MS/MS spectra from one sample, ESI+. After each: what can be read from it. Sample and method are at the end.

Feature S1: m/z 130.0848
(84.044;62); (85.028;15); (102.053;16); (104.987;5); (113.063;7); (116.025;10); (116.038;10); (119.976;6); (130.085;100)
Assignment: Mass differences fit C2H4 to 102.053, C2H7N to 85.028, C2H6O to 84.044. Small ions: 85.028 C4H5O2+, 84.044 C4H6NO+. RT = 44 s

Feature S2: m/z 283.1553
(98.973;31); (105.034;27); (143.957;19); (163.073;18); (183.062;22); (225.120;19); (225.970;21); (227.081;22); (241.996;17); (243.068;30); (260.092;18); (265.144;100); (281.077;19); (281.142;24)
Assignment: Mass differences fit H2O to 265.144. RT = 142 s

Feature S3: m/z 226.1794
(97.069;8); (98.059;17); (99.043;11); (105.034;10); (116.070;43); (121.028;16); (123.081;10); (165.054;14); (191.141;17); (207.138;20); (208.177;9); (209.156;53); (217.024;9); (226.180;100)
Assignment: Mass differences fit H2O + NH3 to 191.141. Tentative composition C13H24NO2+. RT = 158 s

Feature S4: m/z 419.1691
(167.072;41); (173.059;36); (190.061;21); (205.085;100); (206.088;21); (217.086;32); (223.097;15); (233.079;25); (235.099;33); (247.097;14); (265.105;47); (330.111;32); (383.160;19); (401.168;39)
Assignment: [M+H]+ of C22H26O8; best candidate, uncertain: syringaresinol, COc1cc(C2OCC3C(c4cc(OC)c(O)c(OC)c4)OCC23)cc(OC)c1O. Likely class: Furanoid lignans. RT = 176 s.
Structure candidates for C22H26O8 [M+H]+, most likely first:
syringaresinol, COc1cc(C2OCC3C(c4cc(OC)c(O)c(OC)c4)OCC23)cc(OC)c1O (57%)
not listed (43%)

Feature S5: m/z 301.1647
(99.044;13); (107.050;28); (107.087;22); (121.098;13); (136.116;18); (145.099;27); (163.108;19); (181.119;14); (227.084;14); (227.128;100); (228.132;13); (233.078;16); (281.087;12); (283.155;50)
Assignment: Small ions: 107.050 C7H7O+, 99.044 C5H7O2+. Ranked ion formulas (unconfirmed): C15H25O6+ 0.66. If right, neutral C15H24O6, [M+H]+. RT = 200 s

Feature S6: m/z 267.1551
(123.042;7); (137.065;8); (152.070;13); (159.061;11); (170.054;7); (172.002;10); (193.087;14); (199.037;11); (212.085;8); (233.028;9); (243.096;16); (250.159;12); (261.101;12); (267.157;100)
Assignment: Tentative composition C13H24NaO4+. This scan alone may not settle the call. RT = 204 s

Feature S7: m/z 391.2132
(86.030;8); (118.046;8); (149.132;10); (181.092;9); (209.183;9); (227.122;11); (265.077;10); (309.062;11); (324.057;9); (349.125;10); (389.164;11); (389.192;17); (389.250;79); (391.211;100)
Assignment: Small ions: 149.132 C11H17+. RT = 211 s

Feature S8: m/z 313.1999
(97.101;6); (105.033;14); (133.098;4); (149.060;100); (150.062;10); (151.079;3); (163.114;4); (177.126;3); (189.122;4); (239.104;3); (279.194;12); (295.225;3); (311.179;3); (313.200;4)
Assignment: Tentative composition C17H29O5+. This scan alone may not settle the call. RT = 275 s.
Structure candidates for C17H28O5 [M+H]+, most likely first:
Arteether, CCOC1OC2OC3(C)CCC4C(C)CCC(C1C)C24OO3 (19%)
dimethyl 2-[(E)-6-cyclohexyloxyhex-4-enyl]propanedioate, COC(=O)C(CCCC=CCOC1CCCCC1)C(=O)OC (8%)
not listed (73%)

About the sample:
Sample origin: Homo sapiens
Mass spectrometer: maXis
Sample: material: feces
Data set: Danone fermentation study
